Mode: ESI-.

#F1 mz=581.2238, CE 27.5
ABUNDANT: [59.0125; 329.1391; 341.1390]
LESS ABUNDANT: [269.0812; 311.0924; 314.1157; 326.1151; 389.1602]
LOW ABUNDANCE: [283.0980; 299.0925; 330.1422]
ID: Ion formula probably C28H37O13-.

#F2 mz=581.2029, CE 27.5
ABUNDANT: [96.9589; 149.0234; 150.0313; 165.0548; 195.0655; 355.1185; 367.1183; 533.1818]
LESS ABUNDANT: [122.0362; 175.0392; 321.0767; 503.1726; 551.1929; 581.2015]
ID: Neutral losses: CH2O to 551.1929. Small ions: 150.0313 C6H4N3O2-, 122.0362 C5H4N3O-. No confident formula. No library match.

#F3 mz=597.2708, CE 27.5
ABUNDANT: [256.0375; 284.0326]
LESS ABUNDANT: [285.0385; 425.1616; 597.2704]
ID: Tentative formulas, best first: C27H42N4O9P-, score 0.09. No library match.

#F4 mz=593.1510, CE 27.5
ABUNDANT: [269.0453 [C15H9O5-]]
LESS ABUNDANT: [96.9589; 270.0486; 285.0397; 593.1506 [C27H29O15- (precursor)]]
ID: Tentatively Apigenin 7-allosyl-(1->2)-glucoside, O=c1cc(-c2ccc(O)cc2)oc2cc(OC3OC(CO)C(O)C(O)C3OC3OC(CO)C(O)C(O)C3O)cc(O)c12 or a related isomer (C27H30O15, [M-H]-). Class: Flavonoids.
Structure candidates for C27H30O15 [M-H]-, most likely first: Apigenin 7-allosyl-(1->2)-glucoside, O=c1cc(-c2ccc(O)cc2)oc2cc(OC3OC(CO)C(O)C(O)C3OC3OC(CO)C(O)C(O)C3O)cc(O)c12, p=0.10; not listed, p=0.90

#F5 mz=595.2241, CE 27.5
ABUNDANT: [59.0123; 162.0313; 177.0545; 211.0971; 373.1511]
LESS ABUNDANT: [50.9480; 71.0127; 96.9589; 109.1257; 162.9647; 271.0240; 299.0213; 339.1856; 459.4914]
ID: Ion formula probably C25H39O16-.

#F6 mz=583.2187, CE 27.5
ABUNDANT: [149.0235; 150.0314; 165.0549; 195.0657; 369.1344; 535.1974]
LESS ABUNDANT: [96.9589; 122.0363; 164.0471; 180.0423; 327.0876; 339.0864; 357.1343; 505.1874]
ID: Small ions: 150.0314 C6H4N3O2-, 122.0363 C5H4N3O-. No confident formula. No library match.

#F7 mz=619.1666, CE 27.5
ABUNDANT: [255.0297; 283.0247; 285.0404 [C15H9O6-]; 430.0906 [C21H18O10-•]; 619.1669 [C29H31O15- (precursor)]]
LESS ABUNDANT: [96.9589; 284.0286; 431.0970]
LOW ABUNDANCE: [59.0125; 183.0439; 211.0389; 227.0345; 473.1088]
ID: Tentatively CC(=O)OC1C(Oc2c(-c3ccc(O)cc3)oc3cc(OC4OC(C)C(O)C(O)C4O)cc(O)c3c2=O)OC(C)C(O)C1O or a related isomer (C29H32O15, [M-H]-). Class: Flavonoids.
Structure candidates for C29H32O15 [M-H]-, most likely first: CC(=O)OC1C(Oc2c(-c3ccc(O)cc3)oc3cc(OC4OC(C)C(O)C(O)C4O)cc(O)c3c2=O)OC(C)C(O)C1O, p=0.08; CC(=O)OC1C(O)C(C)OC(Oc2c(-c3ccc(O)cc3)oc3cc(OC4OC(C)C(O)C(O)C4O)cc(O)c3c2=O)C1O, p=0.05; CC(=O)OC1C(C)OC(Oc2c(-c3ccc(O)cc3)oc3cc(OC4OC(C)C(O)C(O)C4O)cc(O)c3c2=O)C(O)C1O, p=0.04; not listed, p=0.83

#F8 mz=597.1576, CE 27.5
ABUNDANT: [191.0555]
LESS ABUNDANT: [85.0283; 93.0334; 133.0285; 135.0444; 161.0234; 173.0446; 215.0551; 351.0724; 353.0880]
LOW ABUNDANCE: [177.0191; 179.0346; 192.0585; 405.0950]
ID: No confident formula. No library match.

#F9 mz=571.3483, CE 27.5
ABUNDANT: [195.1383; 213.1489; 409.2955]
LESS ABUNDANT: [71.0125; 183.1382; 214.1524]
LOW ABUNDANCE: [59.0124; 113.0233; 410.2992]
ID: Ion C30H51O10-, likely [M-H]- of C30H52O10; structure open.

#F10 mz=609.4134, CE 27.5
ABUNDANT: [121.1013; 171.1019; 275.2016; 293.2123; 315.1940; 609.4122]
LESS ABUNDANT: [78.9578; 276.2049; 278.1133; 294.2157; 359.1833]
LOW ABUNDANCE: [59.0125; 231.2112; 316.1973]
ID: No confident formula. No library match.

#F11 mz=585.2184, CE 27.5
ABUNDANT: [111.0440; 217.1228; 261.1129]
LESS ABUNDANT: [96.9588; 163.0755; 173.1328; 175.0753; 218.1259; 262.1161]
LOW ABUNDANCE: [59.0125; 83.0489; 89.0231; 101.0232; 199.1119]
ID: Ion C27H37O14-, likely [M-H]- of C27H38O14; structure open.

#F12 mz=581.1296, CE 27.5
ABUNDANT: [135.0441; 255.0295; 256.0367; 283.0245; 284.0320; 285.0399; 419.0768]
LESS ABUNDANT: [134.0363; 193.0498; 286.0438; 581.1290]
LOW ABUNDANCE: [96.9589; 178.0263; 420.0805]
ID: Ion C29H25O13-, likely [M-H]- of C29H26O13; structure open.

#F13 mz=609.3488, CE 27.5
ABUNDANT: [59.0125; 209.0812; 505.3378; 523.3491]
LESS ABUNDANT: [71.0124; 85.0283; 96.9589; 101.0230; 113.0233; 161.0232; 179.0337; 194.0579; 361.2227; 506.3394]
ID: Ion formula probably C29H53O13-. The call may need more than this one scan.

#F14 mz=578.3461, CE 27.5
ABUNDANT: [279.2327 [C18H31O2-]; 504.3096 [C25H47NO7P-]]
LESS ABUNDANT: [59.0125; 78.9578; 280.2361]
LOW ABUNDANCE: [505.3132]
ID: Tentatively the lipid LPC 18:2 (C26H50NO7P, [M+CH3COO]-).

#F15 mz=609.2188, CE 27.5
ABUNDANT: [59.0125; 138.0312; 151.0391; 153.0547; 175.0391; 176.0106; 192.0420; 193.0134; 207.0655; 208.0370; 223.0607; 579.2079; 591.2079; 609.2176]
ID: Small ions: 138.0312 C5H4N3O2-. No confident formula. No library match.

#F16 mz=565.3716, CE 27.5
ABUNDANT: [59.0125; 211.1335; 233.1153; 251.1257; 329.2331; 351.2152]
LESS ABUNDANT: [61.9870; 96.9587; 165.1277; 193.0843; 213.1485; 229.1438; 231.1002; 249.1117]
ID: No confident formula. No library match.

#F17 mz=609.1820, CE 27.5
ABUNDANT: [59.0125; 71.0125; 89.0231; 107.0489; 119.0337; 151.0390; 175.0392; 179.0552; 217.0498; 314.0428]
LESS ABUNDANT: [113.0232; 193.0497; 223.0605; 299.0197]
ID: No confident formula. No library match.

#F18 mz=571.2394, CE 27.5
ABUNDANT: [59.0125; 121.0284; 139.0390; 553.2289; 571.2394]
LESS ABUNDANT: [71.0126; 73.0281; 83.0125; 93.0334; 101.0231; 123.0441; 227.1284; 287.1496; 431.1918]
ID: No confident formula. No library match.

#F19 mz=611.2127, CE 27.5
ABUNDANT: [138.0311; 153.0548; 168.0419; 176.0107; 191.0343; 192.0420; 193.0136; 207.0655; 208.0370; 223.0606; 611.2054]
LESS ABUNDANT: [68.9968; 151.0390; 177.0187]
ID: Small ions: 168.0419 C6H6N3O3-, 138.0311 C5H4N3O2-. No confident formula. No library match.

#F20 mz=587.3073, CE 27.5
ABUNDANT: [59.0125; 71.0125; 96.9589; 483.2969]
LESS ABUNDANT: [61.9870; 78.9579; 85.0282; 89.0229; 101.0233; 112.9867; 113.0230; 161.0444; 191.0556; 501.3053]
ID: Ion formula probably C29H47O12-. The call may need more than this one scan.

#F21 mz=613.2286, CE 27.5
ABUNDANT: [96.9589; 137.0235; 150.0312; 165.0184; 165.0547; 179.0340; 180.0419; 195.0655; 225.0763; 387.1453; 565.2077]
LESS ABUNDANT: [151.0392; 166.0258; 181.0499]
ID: Small ions: 166.0258 C6H4N3O3-, 150.0312 C6H4N3O2-. No confident formula. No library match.

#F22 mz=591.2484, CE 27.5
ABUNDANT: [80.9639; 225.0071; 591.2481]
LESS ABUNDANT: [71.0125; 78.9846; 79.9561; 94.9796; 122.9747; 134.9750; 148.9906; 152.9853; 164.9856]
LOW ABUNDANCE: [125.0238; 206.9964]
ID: Ion C27H43O12S-, likely [M-H]- of C27H44O12S; structure open.

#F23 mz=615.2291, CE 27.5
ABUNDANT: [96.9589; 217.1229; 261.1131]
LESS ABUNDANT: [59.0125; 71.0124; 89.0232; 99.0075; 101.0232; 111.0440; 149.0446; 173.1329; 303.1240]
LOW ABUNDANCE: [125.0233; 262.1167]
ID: The ion is C28H39O15-.

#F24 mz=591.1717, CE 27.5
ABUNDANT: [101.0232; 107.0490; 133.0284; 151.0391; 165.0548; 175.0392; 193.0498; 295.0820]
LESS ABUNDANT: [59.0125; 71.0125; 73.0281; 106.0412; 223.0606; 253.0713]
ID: Small ions: 106.0412 C5H4N3-. No confident formula. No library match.

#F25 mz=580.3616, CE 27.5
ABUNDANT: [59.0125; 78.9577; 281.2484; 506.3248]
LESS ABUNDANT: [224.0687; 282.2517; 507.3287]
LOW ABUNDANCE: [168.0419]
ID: Tentatively the lipid LPC 18:1 (C26H52NO7P, [M+CH3COO]-).

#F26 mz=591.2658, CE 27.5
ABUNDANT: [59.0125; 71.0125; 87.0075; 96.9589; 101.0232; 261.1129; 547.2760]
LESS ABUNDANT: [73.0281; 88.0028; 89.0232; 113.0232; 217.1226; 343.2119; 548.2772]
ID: Ion formula probably C27H43O14-. The call may need more than this one scan.

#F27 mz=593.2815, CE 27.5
ABUNDANT: [96.9589; 284.0326 [C15H8O6-•]; 285.0406 [C15H9O6-]; 299.0561 [C16H11O6-]; 345.2282 [C18H33O6-]]
LESS ABUNDANT: [59.0125; 71.0126; 133.0284; 151.0025; 211.1334; 229.1441 [C12H21O4-]; 269.0456 [C15H9O5-]; 286.0440; 300.0597]
ID: Ion C27H45O14-, likely [M-H]- of C27H46O14; structure open.

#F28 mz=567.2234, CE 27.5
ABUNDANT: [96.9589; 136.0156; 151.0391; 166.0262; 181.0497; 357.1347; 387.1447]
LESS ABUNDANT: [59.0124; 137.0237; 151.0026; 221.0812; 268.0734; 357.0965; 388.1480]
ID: Ion C31H35O10-, likely [M-H]- of C31H36O10; structure open.

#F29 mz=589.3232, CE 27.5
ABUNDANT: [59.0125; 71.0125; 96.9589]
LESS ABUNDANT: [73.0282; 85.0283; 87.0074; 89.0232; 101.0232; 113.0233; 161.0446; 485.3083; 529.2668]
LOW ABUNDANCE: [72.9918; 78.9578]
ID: Ion formula probably C29H49O12-. The call may need more than this one scan.

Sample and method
Species named by the depositors: Taraxacum mongolicum
Instrument: Q Exactive
Project: Reference metabolome of Taraxacum mongolicum, several tissues, redundant spectra removed
